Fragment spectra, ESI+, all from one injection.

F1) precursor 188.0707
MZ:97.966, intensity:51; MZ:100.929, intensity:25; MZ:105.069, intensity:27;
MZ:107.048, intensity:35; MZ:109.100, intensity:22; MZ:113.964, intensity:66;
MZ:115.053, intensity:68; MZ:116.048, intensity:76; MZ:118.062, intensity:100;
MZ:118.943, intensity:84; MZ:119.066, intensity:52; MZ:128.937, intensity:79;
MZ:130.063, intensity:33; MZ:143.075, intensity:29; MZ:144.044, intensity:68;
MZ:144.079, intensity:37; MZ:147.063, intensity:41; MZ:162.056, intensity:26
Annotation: Ion formula C11H10NO2+; adduct and structure open. This scan alone may not settle the call. Some main peaks are unassigned, so the spectrum may be mixed. It comes off at 1.7 min.

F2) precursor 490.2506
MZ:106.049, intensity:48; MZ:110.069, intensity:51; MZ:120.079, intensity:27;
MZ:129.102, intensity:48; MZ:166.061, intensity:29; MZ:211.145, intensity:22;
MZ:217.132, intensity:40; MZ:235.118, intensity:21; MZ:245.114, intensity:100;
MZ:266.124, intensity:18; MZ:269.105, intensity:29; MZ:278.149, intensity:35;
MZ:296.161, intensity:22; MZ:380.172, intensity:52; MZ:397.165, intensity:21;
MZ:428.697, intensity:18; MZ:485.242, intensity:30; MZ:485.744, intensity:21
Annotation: By mass alone: 106.049 C3H8NO3+. No formula scored well. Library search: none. It comes off at 3.9 min.

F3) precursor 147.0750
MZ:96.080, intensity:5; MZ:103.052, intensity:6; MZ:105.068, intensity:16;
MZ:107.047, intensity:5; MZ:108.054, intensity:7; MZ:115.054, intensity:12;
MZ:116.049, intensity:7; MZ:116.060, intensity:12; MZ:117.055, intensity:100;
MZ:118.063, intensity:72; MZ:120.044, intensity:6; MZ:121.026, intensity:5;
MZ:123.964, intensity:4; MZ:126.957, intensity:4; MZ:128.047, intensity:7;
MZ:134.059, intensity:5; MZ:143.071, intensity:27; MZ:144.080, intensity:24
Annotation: No formula scored well. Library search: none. It comes off at 4.5 min.

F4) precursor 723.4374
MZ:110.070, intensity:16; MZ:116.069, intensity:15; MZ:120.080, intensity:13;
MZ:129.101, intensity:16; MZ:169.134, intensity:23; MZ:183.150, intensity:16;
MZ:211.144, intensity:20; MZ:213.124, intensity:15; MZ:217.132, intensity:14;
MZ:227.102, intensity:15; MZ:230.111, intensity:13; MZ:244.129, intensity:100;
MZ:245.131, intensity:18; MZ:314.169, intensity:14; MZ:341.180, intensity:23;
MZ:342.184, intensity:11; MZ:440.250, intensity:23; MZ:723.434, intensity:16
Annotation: By mass alone: 116.069 C5H10NO2+. No formula scored well. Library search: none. It comes off at 4.9 min.

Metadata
Sample origin: Xenorhabdus
Instrument: impact
Preparation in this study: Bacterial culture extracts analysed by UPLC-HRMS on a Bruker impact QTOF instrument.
Data set: Xenorhabdus Photorhabdus GoetheUni
